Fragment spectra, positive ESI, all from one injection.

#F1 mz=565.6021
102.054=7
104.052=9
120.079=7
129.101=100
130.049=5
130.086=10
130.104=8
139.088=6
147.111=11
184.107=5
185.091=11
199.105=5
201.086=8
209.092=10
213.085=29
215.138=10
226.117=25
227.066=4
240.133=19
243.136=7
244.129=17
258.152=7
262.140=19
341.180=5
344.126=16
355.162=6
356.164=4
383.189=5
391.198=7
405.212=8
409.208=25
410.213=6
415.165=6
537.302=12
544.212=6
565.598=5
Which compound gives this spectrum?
By mass alone: 130.086 C6H12NO2+, 102.054 C4H8NO2+. Eluted at 3.9 min.

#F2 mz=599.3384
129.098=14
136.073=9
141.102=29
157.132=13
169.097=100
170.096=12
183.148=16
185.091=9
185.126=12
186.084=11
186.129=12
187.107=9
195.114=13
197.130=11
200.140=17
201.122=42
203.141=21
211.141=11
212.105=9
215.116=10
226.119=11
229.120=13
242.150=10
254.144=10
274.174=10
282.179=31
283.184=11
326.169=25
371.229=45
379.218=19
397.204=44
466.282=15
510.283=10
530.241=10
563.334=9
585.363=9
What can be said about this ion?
Likely formula C27H46N6O9 ([M+H]+, ion C27H47N6O9+). Likely class: Polypeptides. This scan alone may not settle the call. Confidence 0.91. Eluted at 3.9 min.
Annotated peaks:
466.282: C19H40N5O8+
326.169: C15H24N3O5+
282.179: C14H24N3O3+
254.144: C7H20N5O5+
211.141: C9H17N5O+•
201.122: C9H17N2O3+
187.107: C8H15N2O3+
185.091: C8H13N2O3+
183.148: C10H19N2O+
170.096: C12H12N+
169.097: C8H13N2O2+
141.102: C7H13N2O+

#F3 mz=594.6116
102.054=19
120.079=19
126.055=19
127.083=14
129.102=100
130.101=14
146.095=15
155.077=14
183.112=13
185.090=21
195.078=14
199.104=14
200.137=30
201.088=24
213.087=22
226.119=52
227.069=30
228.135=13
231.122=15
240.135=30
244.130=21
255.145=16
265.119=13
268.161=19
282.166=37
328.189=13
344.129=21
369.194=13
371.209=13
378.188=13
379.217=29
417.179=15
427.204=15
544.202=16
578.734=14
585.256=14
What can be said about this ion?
By mass alone: 146.095 C10H12N+, 129.102 C6H13N2O+, 126.055 C6H8NO2+, 102.054 C4H8NO2+. Eluted at 4.0 min.

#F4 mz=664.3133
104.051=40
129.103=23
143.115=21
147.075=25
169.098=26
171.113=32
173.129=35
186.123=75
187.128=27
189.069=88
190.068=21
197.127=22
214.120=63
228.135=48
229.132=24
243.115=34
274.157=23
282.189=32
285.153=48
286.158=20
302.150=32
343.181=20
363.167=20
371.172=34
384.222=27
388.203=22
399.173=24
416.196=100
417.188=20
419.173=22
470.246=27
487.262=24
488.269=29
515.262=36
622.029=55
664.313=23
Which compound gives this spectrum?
Tentative composition C27H50N7O8S2+. Confidence 0.55. Eluted at 4.2 min.
Annotated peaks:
664.313: C27H50N7O8S2+ (precursor)
282.189: C12H28NO6+
229.132: C14H17N2O+
197.127: C10H17N2O2+
186.123: C8H16N3O2+
171.113: C8H15N2O2+
147.075: C5H11N2O3+
104.051: C4H10NS+

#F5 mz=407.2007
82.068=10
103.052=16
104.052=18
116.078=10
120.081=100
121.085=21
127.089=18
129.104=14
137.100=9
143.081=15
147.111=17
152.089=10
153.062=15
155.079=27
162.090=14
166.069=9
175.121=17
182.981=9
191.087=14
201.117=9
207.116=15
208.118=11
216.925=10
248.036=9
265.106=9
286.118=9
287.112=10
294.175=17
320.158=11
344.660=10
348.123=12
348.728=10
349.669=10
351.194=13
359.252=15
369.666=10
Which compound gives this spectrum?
By mass alone: 143.081 C6H11N2O2+, 120.081 C8H10N+. Eluted at 4.3 min.

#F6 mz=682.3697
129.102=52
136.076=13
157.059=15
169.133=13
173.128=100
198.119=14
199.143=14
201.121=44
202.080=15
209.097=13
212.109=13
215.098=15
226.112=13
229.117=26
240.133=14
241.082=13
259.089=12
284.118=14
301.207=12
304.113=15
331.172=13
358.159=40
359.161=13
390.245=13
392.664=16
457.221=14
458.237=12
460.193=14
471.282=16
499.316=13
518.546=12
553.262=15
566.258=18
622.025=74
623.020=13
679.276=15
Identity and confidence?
By mass alone: 169.133 C9H17N2O+, 157.059 C6H9N2O3+, 136.076 C8H10NO+, 129.102 C6H13N2O+. Eluted at 4.5 min.

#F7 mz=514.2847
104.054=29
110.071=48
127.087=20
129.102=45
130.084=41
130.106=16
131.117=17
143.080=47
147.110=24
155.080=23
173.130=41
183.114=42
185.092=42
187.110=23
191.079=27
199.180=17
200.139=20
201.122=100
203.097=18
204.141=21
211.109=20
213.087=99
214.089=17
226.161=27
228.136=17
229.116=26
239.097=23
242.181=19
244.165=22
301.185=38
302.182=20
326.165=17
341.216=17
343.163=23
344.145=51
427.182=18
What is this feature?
By mass alone: 129.102 C6H13N2O+, 127.087 C6H11N2O+. Eluted at 4.6 min.

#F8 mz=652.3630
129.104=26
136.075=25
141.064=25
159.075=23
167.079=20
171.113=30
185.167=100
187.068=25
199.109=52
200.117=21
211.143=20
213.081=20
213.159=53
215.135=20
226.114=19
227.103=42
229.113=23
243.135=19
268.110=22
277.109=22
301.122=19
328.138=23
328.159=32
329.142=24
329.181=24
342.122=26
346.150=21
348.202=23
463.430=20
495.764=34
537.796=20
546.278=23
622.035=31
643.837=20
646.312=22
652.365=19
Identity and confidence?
By mass alone: 159.075 C6H11N2O3+, 136.075 C8H10NO+. Eluted at 4.7 min.

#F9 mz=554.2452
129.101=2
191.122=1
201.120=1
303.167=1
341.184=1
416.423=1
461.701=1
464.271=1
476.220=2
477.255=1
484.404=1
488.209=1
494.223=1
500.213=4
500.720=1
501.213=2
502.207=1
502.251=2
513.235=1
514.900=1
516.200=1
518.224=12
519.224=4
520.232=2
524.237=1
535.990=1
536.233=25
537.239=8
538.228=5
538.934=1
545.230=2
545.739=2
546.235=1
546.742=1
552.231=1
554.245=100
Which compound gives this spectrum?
Neutral losses: H2O to 536.233, 2 H2O to 518.224, 3 H2O to 500.213. Formula candidates: C30H34F2N3O5+, score 0.17; C27H37N3NaO8+, score 0.11. Eluted at 5.0 min.

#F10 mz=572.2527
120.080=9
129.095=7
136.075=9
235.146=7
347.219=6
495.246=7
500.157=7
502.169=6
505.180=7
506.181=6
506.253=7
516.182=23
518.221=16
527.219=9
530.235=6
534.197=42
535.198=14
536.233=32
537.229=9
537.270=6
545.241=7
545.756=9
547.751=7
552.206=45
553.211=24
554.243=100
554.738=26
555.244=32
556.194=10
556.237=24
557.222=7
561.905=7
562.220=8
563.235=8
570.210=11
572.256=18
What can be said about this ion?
Neutral losses: 3 H2O to 518.221. By mass alone: 120.080 C8H10N+. Eluted at 5.1 min.

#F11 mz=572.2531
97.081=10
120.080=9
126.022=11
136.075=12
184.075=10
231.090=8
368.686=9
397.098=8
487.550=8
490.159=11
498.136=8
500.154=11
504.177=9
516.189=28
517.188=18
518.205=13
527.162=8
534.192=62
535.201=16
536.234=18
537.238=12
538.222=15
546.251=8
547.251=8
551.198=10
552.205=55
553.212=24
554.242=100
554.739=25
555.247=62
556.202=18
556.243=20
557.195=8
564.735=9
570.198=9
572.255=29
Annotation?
Neutral losses: H2O to 554.242, C4H8 to 516.189. By mass alone: 120.080 C8H10N+. Formula candidates: C36H34N3O4+, score 0.22. Eluted at 5.2 min.

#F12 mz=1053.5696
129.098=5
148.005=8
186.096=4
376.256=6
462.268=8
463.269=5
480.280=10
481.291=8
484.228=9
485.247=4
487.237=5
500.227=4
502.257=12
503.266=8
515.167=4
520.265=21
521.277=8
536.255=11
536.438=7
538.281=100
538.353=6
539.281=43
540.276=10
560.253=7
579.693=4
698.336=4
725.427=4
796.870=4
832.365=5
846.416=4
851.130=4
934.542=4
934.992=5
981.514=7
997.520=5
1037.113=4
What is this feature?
Composition C52H90N2NaO14S2+; not identified further. Much of the strong signal is not assigned to this ion. Eluted at 5.2 min.

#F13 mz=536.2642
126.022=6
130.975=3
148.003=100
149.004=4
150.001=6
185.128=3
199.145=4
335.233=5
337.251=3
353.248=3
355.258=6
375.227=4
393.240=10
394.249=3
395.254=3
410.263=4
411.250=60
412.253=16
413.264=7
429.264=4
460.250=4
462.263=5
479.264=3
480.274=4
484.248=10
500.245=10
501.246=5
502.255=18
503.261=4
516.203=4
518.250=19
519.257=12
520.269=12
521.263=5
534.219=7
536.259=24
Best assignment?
Tentatively CC(CCC(=O)NCCS(=O)(=O)O)C1CCC2C3C(O)CC4CC(O)CCC4(C)C3CC(=O)C12C or a related isomer (C26H43NO7S, [M+Na]+). Likely class: Steroids and steroid derivatives. Confidence 0.59. Eluted at 5.2 min.
Annotated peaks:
536.259: C26H43NNaO7S+ (precursor)
518.250: C26H41NNaO6S+ (loss of H2O)
462.263: C24H41NNaO4S+ (loss of C2H2O3)
460.250: C26H38NO4S+ (loss of H5NaO3)
413.264: C24H38NaO4+
393.240: C21H38NaO3S+
355.258: C22H36NaO2+
335.233: C22H32NaO+
148.003: C2H7NNaO3S+
126.022: C2H8NO3S+

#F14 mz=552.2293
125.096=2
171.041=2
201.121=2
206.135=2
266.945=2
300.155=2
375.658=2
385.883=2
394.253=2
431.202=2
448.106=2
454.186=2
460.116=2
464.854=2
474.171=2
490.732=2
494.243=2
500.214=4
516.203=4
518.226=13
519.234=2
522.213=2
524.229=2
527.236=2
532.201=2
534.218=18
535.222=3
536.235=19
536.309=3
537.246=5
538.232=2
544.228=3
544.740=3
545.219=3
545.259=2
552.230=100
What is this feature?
Neutral losses: H2O to 534.218. By mass alone: 125.096 C8H13O+. Eluted at 5.3 min.

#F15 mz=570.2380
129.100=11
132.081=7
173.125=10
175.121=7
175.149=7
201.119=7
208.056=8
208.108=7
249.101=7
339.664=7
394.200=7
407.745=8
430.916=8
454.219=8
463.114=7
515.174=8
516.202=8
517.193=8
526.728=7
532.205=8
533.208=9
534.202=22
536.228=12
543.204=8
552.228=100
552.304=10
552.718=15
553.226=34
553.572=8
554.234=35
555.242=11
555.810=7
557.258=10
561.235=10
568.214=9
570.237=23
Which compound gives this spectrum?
Neutral losses: H2O to 552.228. By mass alone: 132.081 C9H10N+. Eluted at 5.3 min.

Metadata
Source: Mus musculus
MS platform: maXis
Preparation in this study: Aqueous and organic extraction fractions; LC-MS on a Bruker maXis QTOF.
Run details: extract: aqueous
Title: Mouse dataset
Repository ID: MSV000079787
